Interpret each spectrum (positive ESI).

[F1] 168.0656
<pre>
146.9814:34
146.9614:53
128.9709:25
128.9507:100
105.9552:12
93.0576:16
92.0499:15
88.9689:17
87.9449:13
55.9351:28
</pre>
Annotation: Composition C8H10NO3+; not identified further. This scan alone may not settle the call. Some main peaks are unassigned, so the spectrum may be mixed. tR 0.2 min.

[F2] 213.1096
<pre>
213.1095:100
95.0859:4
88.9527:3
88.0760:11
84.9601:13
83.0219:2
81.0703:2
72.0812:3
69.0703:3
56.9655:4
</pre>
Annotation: Tentative composition C9H18NaO4+. The call may need more than this one scan. tR 3.4 min.

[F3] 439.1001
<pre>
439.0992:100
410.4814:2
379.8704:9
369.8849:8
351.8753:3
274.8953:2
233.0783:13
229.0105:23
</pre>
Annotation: [M+Na]+ of C21H20O9; a weak lead is Cleomiscosin C, COc1cc(C2Oc3c(OC)cc4ccc(=O)oc4c3OC2CO)cc(OC)c1O or something close to it. Likely class: Coumarinolignans. Confidence 0.52. tR 4.0 min.
Annotated peaks: 439.0992 C21H20NaO9+ precursor; 233.0783 C11H14NaO4+; 229.0105 C10H6NaO5+
Possible structures for C21H20O9 [M+Na]+ (probability): Cleomiscosin C, COc1cc(C2Oc3c(OC)cc4ccc(=O)oc4c3OC2CO)cc(OC)c1O (0.37); Aleuritin, COc1cc(C2Oc3c(OC)cc4oc(=O)ccc4c3OC2CO)cc(OC)c1O (0.15); Clemiscosin D, COc1cc(C2Oc3c(c(OC)cc4ccc(=O)oc34)OC2CO)cc(OC)c1O (0.10); COc1cc2ccc(=O)oc2c2c1OC(CO)C(c1ccc(O)c(OC)c1OC)O2 (0.04); something else (0.34)

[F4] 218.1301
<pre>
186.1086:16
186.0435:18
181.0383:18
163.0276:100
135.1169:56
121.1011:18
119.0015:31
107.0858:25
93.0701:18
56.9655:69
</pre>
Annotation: By mass alone: 135.1169 C10H15+, 121.1011 C9H13+, 107.0858 C8H11+, 93.0701 C7H9+. tR 5.7 min.

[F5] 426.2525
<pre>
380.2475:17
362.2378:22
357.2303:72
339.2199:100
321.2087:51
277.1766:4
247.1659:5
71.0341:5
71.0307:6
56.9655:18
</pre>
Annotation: Precursor loses CH2O2 to 380.2475, CH2O2 + H2O to 362.2378. tR 7.0 min.

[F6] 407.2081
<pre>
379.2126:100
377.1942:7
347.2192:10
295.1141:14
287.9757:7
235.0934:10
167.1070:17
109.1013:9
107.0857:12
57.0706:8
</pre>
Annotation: Precursor loses CO to 379.2126. By mass alone: 109.1013 C8H13+, 107.0857 C8H11+, 57.0706 C4H9+. tR 7.0 min.

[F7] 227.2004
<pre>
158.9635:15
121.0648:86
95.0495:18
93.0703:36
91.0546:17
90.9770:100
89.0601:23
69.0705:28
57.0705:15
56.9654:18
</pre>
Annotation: Composition C14H27O2+; not identified further. tR 7.0 min.

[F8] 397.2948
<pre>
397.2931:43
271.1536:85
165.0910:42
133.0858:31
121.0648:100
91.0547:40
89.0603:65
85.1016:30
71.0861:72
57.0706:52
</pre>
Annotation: [M+H]+ of C23H40O5; a weak lead is nonoxynol 4, CCCCCCCCCc1ccc(OCCOCCOCCOCCO)cc1 or something close to it. Confidence 0.51. tR 7.0 min.
Annotated peaks: 397.2931 C23H41O5+ precursor; 271.1536 C14H23O5+; 165.0910 C10H13O2+; 121.0648 C8H9O+; 91.0547 C7H7+; 85.1016 C6H13+; 71.0861 C5H11+; 57.0706 C4H9+
Possible structures for C23H40O5 [M+H]+ (probability): CCCCCCC(C)(C)c1ccc(OCCOCCOCCOCCO)cc1 (0.08); nonoxynol 4, CCCCCCCCCc1ccc(OCCOCCOCCOCCO)cc1 (0.07); something else (0.85)

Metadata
MS platform: Q Exactive Plus
Sample: state: OK; setting: city: Oklahoma City; extract: methanol/dichloromethane/ethyl acetate/acetonitrile 1:1:1:1; method: C18 reverse phase, positive mode, Q Exactive Plus; material: backyard soil
Project: Universtiy of Oklahoma USA soils 2019
